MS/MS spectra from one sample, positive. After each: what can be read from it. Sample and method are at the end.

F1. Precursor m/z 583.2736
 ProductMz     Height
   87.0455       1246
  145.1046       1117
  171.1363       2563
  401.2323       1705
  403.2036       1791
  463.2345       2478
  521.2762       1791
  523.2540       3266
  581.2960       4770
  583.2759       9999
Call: Ion formula probably C27H44NaO12+. A better scan would help confirm this. RT = 326 s

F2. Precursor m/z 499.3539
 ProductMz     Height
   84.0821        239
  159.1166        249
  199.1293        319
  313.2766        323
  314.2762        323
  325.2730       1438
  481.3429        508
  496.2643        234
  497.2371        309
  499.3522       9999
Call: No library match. Ranked ion formulas (unconfirmed): C30H47N2O4+ (41% of fragment height). The first would be C30H46N2O4 as [M+H]+. Under C30H47N2O4+: assigned ions: 481.3429 C30H45N2O3+, 325.2730 C20H37O3+, 159.1166 C12H15+. Mass differences fit H2O to 481.3429. RT = 328 s

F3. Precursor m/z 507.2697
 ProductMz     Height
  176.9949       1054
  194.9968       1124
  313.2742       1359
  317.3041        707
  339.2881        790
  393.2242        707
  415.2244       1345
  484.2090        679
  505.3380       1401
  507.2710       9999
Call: Ion formula probably C22H45NaO9P+. This ion alone may not settle the call. RT = 330 s

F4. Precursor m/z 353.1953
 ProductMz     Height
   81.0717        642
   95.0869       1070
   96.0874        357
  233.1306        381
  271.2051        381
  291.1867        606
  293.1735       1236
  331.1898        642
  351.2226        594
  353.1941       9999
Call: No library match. No formula scored well. Mass differences fit C2H4O2 to 293.1735. RT = 331 s

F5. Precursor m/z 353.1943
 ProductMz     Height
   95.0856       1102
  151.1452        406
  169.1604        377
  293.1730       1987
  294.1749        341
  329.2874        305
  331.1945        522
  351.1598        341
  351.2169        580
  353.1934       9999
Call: Ion formula C17H30NaO6+; adduct and structure open. A better scan would help confirm this. RT = 331 s

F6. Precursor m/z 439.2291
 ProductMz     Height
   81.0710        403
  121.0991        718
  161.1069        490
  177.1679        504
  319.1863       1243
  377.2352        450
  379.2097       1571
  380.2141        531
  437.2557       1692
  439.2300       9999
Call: Ion formula probably C21H36NaO8+. A better scan would help confirm this. RT = 339 s

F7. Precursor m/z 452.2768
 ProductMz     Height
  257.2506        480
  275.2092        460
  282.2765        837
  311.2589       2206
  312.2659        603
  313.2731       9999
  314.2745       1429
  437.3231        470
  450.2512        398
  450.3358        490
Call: Ion formula probably C21H43NO7P+. Likely class: Glycerophospholipids. RT = 339 s.
Peak formulas, by exact mass: m/z 313.2731 C19H37O3+; m/z 311.2589 C19H35O3+

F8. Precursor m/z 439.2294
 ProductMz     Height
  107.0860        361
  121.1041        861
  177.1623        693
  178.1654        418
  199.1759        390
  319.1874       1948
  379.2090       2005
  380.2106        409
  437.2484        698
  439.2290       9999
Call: Ion formula C21H36NaO8+; adduct and structure open. A better scan would help confirm this. RT = 340 s.
Peak formulas, by exact mass: m/z 439.2290 C21H36NaO8+ precursor; m/z 379.2090 C19H32NaO6+ loss of C2H4O2; m/z 319.1874 C17H28NaO4+; m/z 107.0860 C8H11+

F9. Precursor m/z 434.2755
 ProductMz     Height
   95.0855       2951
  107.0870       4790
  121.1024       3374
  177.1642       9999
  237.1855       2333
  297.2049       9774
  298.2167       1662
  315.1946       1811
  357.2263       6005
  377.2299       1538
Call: Ion C21H40NO8+, likely [M+NH4]+ of C21H36O8; structure open. RT = 340 s

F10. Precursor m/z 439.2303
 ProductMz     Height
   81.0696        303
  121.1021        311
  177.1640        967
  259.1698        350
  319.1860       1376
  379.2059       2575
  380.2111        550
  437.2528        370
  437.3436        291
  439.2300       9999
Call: Ion formula C21H36NaO8+; adduct and structure open. A better scan would help confirm this. RT = 341 s

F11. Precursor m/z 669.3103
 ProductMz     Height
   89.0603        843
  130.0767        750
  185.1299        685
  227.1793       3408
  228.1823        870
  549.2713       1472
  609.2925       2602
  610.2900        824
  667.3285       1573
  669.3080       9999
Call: Ion formula probably C31H50NaO14+. A better scan would help confirm this. RT = 342 s.
Peak formulas, by exact mass: m/z 669.3080 C31H50NaO14+ precursor; m/z 609.2925 C31H45O12+ loss of H5NaO2; m/z 549.2713 C29H41O10+; m/z 227.1793 C17H23+; m/z 89.0603 C4H9O2+

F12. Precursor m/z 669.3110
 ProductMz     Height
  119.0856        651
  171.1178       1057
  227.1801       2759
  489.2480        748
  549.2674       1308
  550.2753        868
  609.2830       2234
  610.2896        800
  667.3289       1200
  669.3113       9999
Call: Ion formula probably C31H50NaO14+. RT = 342 s.
Peak formulas, by exact mass: m/z 669.3113 C31H50NaO14+ precursor; m/z 550.2753 C27H43NaO10+•; m/z 549.2674 C27H42NaO10+; m/z 489.2480 C25H38NaO8+; m/z 227.1801 C17H23+; m/z 171.1178 C13H15+; m/z 119.0856 C9H11+

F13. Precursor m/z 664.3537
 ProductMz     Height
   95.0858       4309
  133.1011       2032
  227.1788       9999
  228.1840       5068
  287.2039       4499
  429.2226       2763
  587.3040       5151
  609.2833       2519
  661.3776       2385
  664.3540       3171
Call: Ion formula probably C31H54NO14+. This ion alone may not settle the call. RT = 342 s

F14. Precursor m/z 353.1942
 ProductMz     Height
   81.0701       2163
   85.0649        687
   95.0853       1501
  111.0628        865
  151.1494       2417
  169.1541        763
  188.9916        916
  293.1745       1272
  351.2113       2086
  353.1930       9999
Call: Ion formula C17H30NaO6+; adduct and structure open. A better scan would help confirm this. RT = 343 s

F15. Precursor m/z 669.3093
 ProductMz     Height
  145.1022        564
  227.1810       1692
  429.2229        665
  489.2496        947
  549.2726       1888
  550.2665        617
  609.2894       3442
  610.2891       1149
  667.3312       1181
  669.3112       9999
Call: Ion formula probably C31H50NaO14+. A better scan would help confirm this. RT = 343 s

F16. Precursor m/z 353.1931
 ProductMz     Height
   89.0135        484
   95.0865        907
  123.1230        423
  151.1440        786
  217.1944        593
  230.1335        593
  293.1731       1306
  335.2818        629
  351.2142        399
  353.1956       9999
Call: Ion formula probably C17H30NaO6+. A better scan would help confirm this. RT = 343 s

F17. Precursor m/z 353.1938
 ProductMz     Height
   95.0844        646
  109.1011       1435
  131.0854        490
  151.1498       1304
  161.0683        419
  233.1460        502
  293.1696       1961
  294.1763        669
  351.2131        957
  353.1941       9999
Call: Ion formula probably C17H30NaO6+. A better scan would help confirm this. RT = 344 s

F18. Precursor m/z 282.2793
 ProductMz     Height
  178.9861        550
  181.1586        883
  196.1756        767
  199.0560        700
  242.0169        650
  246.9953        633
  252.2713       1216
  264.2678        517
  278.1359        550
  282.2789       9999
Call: Ion formula C18H36NO+; adduct and structure open. May be an in-source fragment. RT = 344 s

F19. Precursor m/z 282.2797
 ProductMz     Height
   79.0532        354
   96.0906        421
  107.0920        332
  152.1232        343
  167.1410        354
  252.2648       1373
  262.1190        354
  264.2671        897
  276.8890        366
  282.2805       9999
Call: Ion formula C18H36NO+; adduct and structure open. May be an in-source fragment. RT = 345 s

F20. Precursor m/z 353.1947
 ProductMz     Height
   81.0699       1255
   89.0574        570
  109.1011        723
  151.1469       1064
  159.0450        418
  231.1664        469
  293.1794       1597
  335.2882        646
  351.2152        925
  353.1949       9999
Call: Ion formula C17H30NaO6+; adduct and structure open. A better scan would help confirm this. RT = 345 s

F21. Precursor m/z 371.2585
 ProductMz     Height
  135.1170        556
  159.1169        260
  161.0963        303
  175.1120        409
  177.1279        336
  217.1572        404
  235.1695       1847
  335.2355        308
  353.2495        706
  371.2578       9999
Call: Ion formula C24H35O3+; adduct and structure open. A better scan would help confirm this. RT = 347 s.
Peak formulas, by exact mass: m/z 371.2578 C24H35O3+ precursor; m/z 235.1695 C15H23O2+; m/z 177.1279 C12H17O+; m/z 175.1120 C12H15O+; m/z 161.0963 C11H13O+; m/z 159.1169 C12H15+; m/z 135.1170 C10H15+

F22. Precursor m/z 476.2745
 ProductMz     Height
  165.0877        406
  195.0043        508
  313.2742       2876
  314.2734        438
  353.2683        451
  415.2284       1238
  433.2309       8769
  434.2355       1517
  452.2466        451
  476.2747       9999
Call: Ion formula C21H44NNaO7P+; adduct and structure open. A better scan would help confirm this. RT = 347 s

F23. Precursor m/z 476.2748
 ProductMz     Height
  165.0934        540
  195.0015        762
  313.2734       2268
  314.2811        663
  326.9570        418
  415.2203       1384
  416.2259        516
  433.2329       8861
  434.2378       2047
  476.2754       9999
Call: A weak lead: LPE 16:0, C21H44NO7P, [M+Na]+. A better scan would help confirm this. RT = 348 s.
Peak formulas, by exact mass: m/z 476.2754 C21H44NNaO7P+ precursor; m/z 433.2329 C19H39NaO7P+ loss of C2H5N; m/z 313.2734 C19H37O3+

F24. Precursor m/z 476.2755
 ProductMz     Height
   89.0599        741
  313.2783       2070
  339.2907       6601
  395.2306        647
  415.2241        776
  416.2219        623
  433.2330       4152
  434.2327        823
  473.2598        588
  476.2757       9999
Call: Ion formula C21H44NNaO7P+; adduct and structure open. RT = 349 s

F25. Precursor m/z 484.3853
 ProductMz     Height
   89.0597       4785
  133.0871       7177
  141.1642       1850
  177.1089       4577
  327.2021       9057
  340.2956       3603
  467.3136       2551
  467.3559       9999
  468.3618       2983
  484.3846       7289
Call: Ion formula probably C24H54NO8+. A better scan would help confirm this. RT = 350 s

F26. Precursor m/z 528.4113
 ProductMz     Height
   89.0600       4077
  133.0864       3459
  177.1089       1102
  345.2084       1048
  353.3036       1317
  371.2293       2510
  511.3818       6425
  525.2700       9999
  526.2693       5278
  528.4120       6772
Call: Ion formula probably C26H58NO9+. A better scan would help confirm this. RT = 350 s

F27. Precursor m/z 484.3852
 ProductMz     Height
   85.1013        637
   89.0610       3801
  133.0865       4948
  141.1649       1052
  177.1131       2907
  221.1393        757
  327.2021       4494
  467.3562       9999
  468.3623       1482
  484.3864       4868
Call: Ion formula C24H54NO8+; adduct and structure open. RT = 351 s

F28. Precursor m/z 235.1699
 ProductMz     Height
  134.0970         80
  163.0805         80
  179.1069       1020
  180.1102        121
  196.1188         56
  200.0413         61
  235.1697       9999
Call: Tentatively 3,5-Ditert-butyl-4-hydroxybenzaldehyde, CC(C)(C)c1cc(C=O)cc(C(C)(C)C)c1O (C15H22O2, [M+H]+). A better scan would help confirm this. RT = 352 s.
Peak formulas, by exact mass: m/z 235.1697 C15H23O2+ precursor; m/z 179.1069 C11H15O2+ loss of C4H8
Structure candidates for C15H22O2 [M+H]+, most likely first: 66% 3,5-Ditert-butyl-4-hydroxybenzaldehyde, CC(C)(C)c1cc(C=O)cc(C(C)(C)C)c1O; 17% 3,5-Di-tert-butylsalicylaldehyde, CC(C)(C)c1cc(C=O)c(O)c(C(C)(C)C)c1; 17% something else

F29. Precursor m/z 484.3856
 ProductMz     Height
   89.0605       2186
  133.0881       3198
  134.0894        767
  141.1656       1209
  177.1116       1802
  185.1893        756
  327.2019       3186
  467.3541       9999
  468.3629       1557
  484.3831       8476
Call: Ion formula probably C24H54NO8+. A better scan would help confirm this. RT = 352 s

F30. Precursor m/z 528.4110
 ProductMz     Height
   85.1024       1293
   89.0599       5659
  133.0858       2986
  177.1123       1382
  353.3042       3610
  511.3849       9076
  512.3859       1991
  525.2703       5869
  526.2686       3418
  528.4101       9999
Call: Ion C26H58NO9+, likely [M+NH4]+ of C26H54O9; structure open. RT = 352 s

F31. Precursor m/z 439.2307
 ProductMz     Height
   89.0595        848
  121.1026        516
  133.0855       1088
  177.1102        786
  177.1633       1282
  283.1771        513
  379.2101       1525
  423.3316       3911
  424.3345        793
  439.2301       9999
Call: Ion formula probably C21H36NaO8+. A better scan would help confirm this. RT = 353 s

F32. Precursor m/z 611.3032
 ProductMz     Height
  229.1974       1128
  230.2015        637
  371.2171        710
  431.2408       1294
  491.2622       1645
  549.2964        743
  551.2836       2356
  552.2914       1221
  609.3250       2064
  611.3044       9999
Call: Ion formula probably C29H48NaO12+. A better scan would help confirm this. RT = 354 s.
Peak formulas, by exact mass: m/z 611.3044 C29H48NaO12+ precursor; m/z 552.2914 C27H45NaO10+•; m/z 551.2836 C27H44NaO10+ loss of C2H4O2; m/z 491.2622 C25H40NaO8+; m/z 431.2408 C23H36NaO6+

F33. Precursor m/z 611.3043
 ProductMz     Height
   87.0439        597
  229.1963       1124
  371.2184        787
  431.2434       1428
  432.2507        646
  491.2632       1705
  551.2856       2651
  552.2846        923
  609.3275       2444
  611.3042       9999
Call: Ion formula probably C29H48NaO12+. A better scan would help confirm this. RT = 354 s

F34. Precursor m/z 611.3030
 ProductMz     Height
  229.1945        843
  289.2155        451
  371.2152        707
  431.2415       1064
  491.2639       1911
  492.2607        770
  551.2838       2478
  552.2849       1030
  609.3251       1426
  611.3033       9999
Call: Ion formula probably C29H48NaO12+. A better scan would help confirm this. RT = 355 s.
Peak formulas, by exact mass: m/z 611.3033 C29H48NaO12+ precursor; m/z 551.2838 C27H44NaO10+ loss of C2H4O2; m/z 491.2639 C27H39O8+; m/z 431.2415 C23H36NaO6+; m/z 289.2155 C19H29O2+; m/z 229.1945 C17H25+

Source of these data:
Organism or sample type: Homo sapiens
Instrument: maXis
Study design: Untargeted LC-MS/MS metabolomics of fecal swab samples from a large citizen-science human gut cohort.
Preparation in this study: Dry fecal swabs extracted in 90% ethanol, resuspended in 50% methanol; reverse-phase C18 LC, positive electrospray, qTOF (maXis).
Clinical group: unhealthy (not otherwise specified)
Extract: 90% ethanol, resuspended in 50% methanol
Material: feces
Project: AmericanGut3K dataset
Tags: Fecal
